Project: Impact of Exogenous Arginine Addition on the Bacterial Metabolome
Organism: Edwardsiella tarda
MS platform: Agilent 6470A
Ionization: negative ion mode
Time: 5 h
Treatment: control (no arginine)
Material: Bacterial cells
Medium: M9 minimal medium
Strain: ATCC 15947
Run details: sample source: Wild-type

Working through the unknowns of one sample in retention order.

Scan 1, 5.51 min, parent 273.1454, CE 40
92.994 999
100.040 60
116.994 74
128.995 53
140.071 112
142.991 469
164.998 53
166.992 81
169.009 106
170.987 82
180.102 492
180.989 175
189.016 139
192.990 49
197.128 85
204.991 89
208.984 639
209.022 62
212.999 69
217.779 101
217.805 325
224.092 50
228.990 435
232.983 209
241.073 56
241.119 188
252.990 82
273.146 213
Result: No annotation. The spectrum may be mixed.

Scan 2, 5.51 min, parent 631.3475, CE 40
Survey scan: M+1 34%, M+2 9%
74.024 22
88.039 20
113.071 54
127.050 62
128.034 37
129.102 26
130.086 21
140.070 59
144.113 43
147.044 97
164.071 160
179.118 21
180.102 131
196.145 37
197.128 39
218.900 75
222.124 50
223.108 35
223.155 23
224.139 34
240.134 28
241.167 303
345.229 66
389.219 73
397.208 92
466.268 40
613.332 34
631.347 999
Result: Unassigned.

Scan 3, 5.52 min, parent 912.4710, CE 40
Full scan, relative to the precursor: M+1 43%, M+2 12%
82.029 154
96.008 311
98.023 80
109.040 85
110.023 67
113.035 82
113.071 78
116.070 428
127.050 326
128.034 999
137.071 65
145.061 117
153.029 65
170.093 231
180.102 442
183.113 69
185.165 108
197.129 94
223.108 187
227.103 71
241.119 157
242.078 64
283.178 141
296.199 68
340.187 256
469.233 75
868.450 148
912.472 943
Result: Unknown.

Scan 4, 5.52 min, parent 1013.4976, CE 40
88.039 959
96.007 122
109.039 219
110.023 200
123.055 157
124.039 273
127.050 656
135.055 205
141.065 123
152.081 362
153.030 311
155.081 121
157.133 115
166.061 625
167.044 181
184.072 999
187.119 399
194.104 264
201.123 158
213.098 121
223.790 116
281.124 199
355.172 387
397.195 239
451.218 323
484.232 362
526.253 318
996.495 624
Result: Unassigned.

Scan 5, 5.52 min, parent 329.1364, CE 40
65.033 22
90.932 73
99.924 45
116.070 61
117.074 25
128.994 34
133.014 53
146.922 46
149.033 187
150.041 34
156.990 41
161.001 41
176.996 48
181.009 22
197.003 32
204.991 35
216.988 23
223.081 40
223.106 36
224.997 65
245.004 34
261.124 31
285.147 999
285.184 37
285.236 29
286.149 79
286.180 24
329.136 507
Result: Tentative composition C15H17N6O3-. (p = 0.53) The spectrum may be mixed.
Peak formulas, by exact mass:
  329.136 precursor
  285.147 C14H17N6O- (CO2 lost)
  223.081 C9H11N4O3- (C6H6N2 lost)
  149.033 C5H3N5O-•
  116.070 C5H10NO2-

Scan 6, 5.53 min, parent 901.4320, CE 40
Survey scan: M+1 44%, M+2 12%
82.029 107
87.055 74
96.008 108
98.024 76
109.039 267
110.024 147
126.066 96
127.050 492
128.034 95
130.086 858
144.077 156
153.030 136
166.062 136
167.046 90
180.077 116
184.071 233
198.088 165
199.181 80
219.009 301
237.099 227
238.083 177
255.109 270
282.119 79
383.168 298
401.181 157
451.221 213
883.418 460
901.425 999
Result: Mass differences fit H2O to 883.418.

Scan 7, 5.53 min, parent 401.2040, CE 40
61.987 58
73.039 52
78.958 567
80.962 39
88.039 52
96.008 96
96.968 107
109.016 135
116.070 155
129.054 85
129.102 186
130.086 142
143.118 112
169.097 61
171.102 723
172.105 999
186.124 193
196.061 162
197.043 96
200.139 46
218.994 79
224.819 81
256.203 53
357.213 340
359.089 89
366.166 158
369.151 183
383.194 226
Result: Mass differences fit CO2 to 357.213. The spectrum may be mixed.

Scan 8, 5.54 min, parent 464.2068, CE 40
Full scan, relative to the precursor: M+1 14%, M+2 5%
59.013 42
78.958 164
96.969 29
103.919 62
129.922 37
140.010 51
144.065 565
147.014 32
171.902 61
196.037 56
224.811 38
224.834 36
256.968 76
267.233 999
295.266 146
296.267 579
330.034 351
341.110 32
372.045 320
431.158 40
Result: Tentative formulas, best first: C19H34N3O8S-, score 0.13.

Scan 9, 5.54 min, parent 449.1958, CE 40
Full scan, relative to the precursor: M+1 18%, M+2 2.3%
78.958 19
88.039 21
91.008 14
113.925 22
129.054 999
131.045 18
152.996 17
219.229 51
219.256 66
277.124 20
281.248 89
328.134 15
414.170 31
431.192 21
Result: Tentative formulas, best first: C19H33N2O8S-, score 0.18.

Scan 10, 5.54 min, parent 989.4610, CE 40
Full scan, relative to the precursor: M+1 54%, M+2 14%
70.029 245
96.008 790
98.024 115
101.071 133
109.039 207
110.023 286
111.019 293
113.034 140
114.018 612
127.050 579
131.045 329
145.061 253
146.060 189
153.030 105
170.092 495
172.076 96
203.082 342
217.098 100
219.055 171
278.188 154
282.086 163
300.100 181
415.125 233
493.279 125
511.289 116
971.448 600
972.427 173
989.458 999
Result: Mass differences fit NH3 to 972.427, H2O to 971.448.

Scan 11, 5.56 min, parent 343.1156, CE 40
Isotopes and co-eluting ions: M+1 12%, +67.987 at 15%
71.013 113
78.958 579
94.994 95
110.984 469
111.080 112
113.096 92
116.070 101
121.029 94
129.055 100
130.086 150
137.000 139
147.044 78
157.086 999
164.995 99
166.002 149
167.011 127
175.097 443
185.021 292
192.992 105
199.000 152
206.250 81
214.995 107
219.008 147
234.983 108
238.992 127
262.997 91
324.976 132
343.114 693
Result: Tentative composition C12H24O9P-. (p = 0.56).
Peak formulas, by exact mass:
  343.114 precursor
  214.995 C4H8O8P- (C8H16O lost)
  199.000 C4H8O7P- (C8H16O2 lost)
  185.021 C4H10O6P- (C8H14O3 lost)
  175.097 C8H15O4- (C4H9O5P lost)
  167.011 C4H8O5P- (C8H16O4 lost)
  164.995 C4H6O5P- (C8H18O4 lost)
  157.086 C8H13O3- (C4H11O6P lost)
  147.044 C9H7O2- (C3H17O7P lost)
  137.000 C3H6O4P-
  129.055 C6H9O3-
  121.029 C7H5O2-
  113.096 C7H13O-
  111.080 C7H11O-
  110.984 CH4O4P-
  78.958 O3P-
  71.013 C3H3O2-

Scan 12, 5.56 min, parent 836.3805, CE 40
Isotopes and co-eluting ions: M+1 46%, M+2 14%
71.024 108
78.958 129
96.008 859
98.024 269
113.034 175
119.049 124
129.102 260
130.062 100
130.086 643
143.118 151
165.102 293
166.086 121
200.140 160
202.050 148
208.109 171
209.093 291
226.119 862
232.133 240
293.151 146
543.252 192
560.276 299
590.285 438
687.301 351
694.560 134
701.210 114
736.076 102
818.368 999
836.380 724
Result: Mass differences fit H2O to 818.368.

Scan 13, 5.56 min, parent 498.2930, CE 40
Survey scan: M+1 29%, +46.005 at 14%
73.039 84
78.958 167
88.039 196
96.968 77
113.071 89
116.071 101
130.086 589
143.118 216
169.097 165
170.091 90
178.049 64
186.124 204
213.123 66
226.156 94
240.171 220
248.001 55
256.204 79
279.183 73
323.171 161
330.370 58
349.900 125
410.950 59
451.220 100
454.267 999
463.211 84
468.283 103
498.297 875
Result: Mass differences fit CH2O to 468.283.

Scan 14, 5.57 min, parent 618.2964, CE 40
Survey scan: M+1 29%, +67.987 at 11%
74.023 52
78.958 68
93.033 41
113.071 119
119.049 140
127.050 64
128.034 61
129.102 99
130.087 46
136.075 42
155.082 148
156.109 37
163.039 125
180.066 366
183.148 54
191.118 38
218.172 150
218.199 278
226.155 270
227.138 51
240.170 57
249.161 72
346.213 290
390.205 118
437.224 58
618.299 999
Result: Unknown.

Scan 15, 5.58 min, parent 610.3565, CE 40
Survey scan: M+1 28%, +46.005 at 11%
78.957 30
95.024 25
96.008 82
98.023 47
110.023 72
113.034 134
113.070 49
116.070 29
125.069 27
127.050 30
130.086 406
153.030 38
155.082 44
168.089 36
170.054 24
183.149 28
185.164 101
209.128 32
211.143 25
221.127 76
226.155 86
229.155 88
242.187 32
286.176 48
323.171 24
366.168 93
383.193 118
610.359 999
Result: No confident match or formula.

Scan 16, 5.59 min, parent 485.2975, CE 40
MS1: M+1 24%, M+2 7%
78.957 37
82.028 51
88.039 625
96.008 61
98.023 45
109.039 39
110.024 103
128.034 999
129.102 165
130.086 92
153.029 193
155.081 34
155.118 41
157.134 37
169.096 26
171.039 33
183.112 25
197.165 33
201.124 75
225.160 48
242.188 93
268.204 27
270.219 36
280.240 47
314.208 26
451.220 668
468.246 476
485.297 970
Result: Tentative composition C23H41N4O7-. This ion alone may not settle the call. (p = 0.71).
Peak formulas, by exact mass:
  485.297 precursor
  225.160 C12H21N2O2-
  201.124 C9H17N2O3-
  155.118 C8H15N2O-
  153.029 C6H5N2O3-
  130.086 C6H12NO2-
  129.102 C6H13N2O-
  128.034 C5H6NO3-
  110.024 C5H4NO2-
  96.008 C4H2NO2-
  88.039 C3H6NO2-

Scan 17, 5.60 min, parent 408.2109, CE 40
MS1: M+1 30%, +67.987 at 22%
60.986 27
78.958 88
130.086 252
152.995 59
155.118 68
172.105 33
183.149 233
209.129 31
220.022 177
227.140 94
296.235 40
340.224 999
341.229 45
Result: Tentatively diprotin A, CCC(C)C(N)C(=O)N1CCCC1C(=O)NC(C(=O)O)C(C)CC or a related isomer (C17H31N3O4, [M-H+HCOONa]-). This ion alone may not settle the call. (p = 0.53).
Peak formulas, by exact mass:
  340.224 C17H30N3O4- (CHNaO2 lost)
  296.235 C16H30N3O2- (C2HNaO4 lost)
  220.022 C8H7NNaO5- (C10H24N2O lost)
  183.149 C10H19N2O-
  155.118 C8H15N2O-
  130.086 C6H12NO2-

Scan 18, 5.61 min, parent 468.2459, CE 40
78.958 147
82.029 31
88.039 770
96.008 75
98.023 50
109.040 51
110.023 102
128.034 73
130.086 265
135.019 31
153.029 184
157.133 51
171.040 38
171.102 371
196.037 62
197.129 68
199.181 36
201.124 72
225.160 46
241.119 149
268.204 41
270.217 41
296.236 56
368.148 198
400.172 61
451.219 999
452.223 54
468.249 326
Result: Tentative composition C21H34N5O7-. This ion alone may not settle the call. (p = 0.87) The spectrum may be mixed.
Peak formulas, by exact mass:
  468.249 precursor
  451.219 C21H31N4O7- (NH3 lost)
  368.148 C19H20N4O4-•
  270.217 C14H28N3O2- (C7H6N2O5 lost)
  268.204 C19H26N-
  241.119 C11H17N2O4-
  225.160 C12H21N2O2-
  201.124 C9H17N2O3-
  197.129 C10H17N2O2-
  171.102 C9H15O3-
  157.133 C8H17N2O-
  153.029 C6H5N2O3-
  130.086 C6H12NO2-
  128.034 C5H6NO3-
  110.023 C5H4NO2-
  109.040 C5H5N2O-
  98.023 C4H4NO2-
  96.008 C4H2NO2-
  88.039 C3H6NO2-

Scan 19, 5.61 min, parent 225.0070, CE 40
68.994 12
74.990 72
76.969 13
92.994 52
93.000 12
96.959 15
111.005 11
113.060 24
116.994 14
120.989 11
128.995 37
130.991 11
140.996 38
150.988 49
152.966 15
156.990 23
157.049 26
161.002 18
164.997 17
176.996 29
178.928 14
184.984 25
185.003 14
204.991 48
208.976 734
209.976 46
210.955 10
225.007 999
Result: Tentative formulas, best first: C6H9O7S-, score 0.14.
